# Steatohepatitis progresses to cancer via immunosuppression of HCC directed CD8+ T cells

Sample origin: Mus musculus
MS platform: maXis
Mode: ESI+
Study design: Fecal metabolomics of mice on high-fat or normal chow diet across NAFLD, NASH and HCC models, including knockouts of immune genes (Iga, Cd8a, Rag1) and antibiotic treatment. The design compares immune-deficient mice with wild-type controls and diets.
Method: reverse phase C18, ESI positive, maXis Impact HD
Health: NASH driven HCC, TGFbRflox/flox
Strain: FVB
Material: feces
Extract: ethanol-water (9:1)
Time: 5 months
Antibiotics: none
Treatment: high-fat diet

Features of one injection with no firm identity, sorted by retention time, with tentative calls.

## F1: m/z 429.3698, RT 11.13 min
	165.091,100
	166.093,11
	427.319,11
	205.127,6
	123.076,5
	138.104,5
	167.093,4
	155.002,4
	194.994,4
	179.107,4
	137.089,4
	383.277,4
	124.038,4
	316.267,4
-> The ion is C29H49O2+. A better scan would help confirm this.
Peak assignments: 165.091: C10H13O2+; 179.107: C11H15O2+

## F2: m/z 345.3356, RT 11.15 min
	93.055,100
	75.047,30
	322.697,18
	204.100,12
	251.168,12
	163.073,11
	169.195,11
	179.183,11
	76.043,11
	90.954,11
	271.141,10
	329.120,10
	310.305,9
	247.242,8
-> Tentatively the lipid MG O-18:0 (C21H44O3, [M+H]+).

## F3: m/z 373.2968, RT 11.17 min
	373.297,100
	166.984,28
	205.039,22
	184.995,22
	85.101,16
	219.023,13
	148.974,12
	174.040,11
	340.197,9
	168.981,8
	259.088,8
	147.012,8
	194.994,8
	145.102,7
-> Low-mass fragments fit 85.101 C6H13+.
